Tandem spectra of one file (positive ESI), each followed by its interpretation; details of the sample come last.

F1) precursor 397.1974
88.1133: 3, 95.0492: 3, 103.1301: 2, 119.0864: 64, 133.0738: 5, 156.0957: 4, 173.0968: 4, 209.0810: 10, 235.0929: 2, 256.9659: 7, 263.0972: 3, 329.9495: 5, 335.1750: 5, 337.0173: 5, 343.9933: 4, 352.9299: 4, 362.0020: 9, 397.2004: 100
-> Tentative composition C24H29O5+. A better scan would help confirm this. Observed at 31 s.
Structure candidates for C24H30O6 [M+H-H2O]+, most likely first: 0.15 Dimethyldibenzylidene sorbitol, Cc1ccc(C2OC3COC(c4ccc(C)c(C)c4)OC3C(C(O)CO)O2)cc1C | 0.05 Cc1ccc(C)c(C2OC3COC(c4cc(C)ccc4C)OC3C(C(O)CO)O2)c1 | 0.80 something else
Assigned peaks: 397.2004: C24H29O5+ (precursor) | 209.0810: C11H13O4+ loss of C13H16O | 173.0968: C12H13O+ | 119.0864: C9H11+ | 95.0492: C6H7O+

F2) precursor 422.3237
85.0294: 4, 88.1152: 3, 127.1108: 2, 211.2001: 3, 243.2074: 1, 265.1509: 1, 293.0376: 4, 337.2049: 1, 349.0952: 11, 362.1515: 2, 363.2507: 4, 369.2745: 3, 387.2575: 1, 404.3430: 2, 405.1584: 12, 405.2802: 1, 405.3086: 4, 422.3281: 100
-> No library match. No formula scored well. Losses from the precursor: C3H9N to 363.2507. Low-mass fragments fit 85.0294 C4H5O2+. Observed at 62 s.

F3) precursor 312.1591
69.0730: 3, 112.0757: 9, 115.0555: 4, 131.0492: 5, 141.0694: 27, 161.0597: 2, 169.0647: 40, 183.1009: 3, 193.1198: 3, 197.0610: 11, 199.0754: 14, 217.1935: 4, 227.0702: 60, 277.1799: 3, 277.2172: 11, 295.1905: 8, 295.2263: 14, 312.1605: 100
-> [M+H]+ of C19H21NO3; best candidate, uncertain: Piperettine, O=C(C=CC=CC=Cc1ccc2c(c1)OCO2)N1CCCCC1. Observed at 44 s.
Structure candidates for C19H21NO3 [M+H]+, most likely first: 0.70 Piperettine, O=C(C=CC=CC=Cc1ccc2c(c1)OCO2)N1CCCCC1 | 0.30 something else
Assigned peaks: 312.1605: C19H22NO3+ (precursor) | 227.0702: C14H11O3+ loss of C5H11N | 199.0754: C13H11O2+ loss of C6H11NO | 197.0610: C13H9O2+ loss of C6H13NO | 183.1009: C10H15O3+ loss of C9H7N | 169.0647: C12H9O+ loss of C7H13NO2 | 141.0694: C11H9+ loss of C8H13NO3 | 131.0492: C9H7O+ loss of C10H15NO2 | 112.0757: C6H10NO+

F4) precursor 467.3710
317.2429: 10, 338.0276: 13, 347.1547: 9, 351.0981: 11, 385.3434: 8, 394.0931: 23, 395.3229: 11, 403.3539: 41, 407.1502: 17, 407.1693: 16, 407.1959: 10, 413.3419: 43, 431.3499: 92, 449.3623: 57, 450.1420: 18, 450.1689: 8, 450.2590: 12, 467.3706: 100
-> Tentative composition C28H51O5+. Observed at 57 s.
Assigned peaks: 467.3706: C28H51O5+ (precursor) | 449.3623: C28H49O4+ loss of H2O | 431.3499: C28H47O3+ loss of 2 H2O | 413.3419: C28H45O2+ loss of 3 H2O

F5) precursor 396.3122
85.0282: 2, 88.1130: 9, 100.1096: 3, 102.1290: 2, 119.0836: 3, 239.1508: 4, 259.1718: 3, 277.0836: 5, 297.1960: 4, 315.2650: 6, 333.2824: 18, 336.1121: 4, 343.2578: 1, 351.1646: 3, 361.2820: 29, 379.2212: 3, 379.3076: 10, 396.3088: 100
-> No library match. No formula scored well. Low-mass fragments fit 88.1130 C5H14N+, 85.0282 C4H5O2+. Observed at 56 s.

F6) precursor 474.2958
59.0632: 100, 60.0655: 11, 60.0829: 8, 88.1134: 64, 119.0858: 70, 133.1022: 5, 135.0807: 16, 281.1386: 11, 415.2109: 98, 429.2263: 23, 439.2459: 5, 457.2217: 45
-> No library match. No formula scored well. Low-mass fragments fit 135.0807 C9H11O+, 133.1022 C10H13+, 119.0858 C9H11+. Observed at 45 s.

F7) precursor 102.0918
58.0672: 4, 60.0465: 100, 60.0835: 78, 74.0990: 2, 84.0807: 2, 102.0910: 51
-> Tentative composition C5H12NO+. Observed at 64 s.

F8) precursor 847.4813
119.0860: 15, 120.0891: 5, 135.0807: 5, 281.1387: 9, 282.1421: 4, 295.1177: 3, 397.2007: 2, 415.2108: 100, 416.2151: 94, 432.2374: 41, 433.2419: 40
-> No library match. No formula scored well. Low-mass fragments fit 135.0807 C9H11O+, 119.0860 C9H11+. Observed at 40 s.

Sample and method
Sample origin: Rattus norvegicus
Method: RP LC-QTOF
Material: plasma
Title: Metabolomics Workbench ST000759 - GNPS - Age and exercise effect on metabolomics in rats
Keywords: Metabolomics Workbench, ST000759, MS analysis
